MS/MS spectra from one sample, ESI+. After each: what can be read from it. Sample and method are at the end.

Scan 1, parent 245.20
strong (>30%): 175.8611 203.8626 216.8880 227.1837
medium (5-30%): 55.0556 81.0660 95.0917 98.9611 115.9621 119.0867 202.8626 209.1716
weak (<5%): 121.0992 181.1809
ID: Reads as inorganic or metal-containing ion. This scan alone may not settle the call. tR 1080 s.

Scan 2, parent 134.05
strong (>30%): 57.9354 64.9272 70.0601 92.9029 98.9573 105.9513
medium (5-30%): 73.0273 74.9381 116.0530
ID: Reads as inorganic or metal-containing ion. tR 1081 s.

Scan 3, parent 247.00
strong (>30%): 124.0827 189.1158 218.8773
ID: Reads as inorganic or metal-containing ion. This scan alone may not settle the call. tR 1080 s.

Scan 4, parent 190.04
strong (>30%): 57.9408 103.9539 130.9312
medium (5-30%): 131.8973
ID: Reads as inorganic or metal-containing ion. This scan alone may not settle the call. tR 1083 s.

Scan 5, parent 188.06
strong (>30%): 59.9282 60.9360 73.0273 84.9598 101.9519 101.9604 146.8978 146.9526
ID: Reads as inorganic or metal-containing ion. This scan alone may not settle the call. tR 1083 s.

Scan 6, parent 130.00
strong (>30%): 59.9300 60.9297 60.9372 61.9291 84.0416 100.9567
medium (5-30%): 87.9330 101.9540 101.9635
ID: Reads as inorganic or metal-containing ion. tR 1079 s.

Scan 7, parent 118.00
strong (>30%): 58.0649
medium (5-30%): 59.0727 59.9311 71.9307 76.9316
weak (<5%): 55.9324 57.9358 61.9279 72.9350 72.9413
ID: Reads as inorganic or metal-containing ion. This scan alone may not settle the call. tR 1082 s.

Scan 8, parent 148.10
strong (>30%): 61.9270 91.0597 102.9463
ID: Reads as inorganic or metal-containing ion. This scan alone may not settle the call. tR 1083 s.

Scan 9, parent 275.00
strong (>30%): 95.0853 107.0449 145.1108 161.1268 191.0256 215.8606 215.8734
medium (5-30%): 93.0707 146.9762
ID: Reads as inorganic or metal-containing ion. This scan alone may not settle the call. tR 1082 s.

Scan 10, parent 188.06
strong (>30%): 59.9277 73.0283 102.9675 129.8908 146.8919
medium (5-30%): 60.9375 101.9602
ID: Reads as inorganic or metal-containing ion. tR 1080 s.

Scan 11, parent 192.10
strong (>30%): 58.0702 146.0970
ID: Reads as inorganic or metal-containing ion. This scan alone may not settle the call. tR 1081 s.

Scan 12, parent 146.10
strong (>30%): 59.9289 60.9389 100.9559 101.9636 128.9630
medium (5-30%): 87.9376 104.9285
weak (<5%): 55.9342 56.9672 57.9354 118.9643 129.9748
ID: Reads as inorganic or metal-containing ion. tR 1079 s.

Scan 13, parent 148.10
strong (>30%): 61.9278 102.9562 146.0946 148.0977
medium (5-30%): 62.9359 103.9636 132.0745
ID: Reads as inorganic or metal-containing ion. tR 1081 s.

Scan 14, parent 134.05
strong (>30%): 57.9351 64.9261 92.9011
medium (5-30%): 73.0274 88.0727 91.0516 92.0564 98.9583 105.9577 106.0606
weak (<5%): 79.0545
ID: Reads as inorganic or metal-containing ion. tR 1083 s.

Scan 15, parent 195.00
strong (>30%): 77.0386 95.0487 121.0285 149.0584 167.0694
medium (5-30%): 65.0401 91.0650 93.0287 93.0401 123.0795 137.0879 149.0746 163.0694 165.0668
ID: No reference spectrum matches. Formula: undetermined. tR 1079 s.

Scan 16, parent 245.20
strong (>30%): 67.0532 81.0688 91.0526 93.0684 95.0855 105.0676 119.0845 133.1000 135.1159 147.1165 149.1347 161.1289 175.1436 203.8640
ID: Reads as inorganic or metal-containing ion. This scan alone may not settle the call. tR 1082 s.

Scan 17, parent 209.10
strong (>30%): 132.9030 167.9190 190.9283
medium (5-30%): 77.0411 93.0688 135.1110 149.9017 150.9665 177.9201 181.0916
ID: Reads as inorganic or metal-containing ion. tR 1080 s.

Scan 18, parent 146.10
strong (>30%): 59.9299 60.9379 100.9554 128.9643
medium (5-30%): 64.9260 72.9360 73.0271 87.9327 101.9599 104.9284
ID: Reads as inorganic or metal-containing ion. tR 1081 s.

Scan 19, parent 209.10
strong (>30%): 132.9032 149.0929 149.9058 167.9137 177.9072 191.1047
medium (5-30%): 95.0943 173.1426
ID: Reads as inorganic or metal-containing ion. tR 1082 s.

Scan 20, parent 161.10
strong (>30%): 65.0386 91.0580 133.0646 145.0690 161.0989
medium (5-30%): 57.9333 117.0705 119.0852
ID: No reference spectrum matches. Formula: undetermined. tR 1079 s.

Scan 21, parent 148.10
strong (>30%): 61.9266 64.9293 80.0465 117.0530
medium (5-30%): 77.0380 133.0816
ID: Reads as inorganic or metal-containing ion. This scan alone may not settle the call. tR 1078 s.

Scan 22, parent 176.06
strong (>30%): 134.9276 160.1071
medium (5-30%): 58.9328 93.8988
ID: Reads as inorganic or metal-containing ion. This scan alone may not settle the call. tR 1080 s.

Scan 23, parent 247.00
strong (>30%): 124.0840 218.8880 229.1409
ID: Reads as inorganic or metal-containing ion. This scan alone may not settle the call. tR 1082 s.

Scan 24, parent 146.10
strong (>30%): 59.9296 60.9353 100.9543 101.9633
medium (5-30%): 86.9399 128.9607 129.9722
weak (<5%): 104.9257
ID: Reads as inorganic or metal-containing ion. tR 1084 s.

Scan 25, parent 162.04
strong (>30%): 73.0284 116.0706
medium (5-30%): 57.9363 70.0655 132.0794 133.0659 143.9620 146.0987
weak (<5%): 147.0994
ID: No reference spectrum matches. Formula: undetermined. Fragments with one fitting formula: 73.0284 C3H5O2+. tR 1080 s.

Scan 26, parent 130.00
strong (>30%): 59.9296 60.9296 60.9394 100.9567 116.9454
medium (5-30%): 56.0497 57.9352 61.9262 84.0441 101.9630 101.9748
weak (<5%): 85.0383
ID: Reads as inorganic or metal-containing ion. tR 1082 s.

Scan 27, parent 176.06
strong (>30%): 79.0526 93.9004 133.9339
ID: Reads as inorganic or metal-containing ion. This scan alone may not settle the call. tR 1083 s.

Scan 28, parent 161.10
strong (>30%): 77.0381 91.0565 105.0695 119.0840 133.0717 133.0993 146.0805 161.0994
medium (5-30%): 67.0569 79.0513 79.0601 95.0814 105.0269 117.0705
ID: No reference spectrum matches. Formula: undetermined. tR 1084 s.

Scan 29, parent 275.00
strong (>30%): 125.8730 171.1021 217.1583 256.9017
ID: Reads as inorganic or metal-containing ion. This scan alone may not settle the call. tR 1080 s.

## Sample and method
Sample origin: Mus musculus
Acquired on: ABI Sciex 5600 TripleTOF
Study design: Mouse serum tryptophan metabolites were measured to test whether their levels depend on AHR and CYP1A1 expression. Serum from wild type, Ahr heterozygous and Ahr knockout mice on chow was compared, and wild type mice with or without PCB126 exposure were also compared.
Genotype: wild type
Treatment: none (chow diet)
Material: serum
This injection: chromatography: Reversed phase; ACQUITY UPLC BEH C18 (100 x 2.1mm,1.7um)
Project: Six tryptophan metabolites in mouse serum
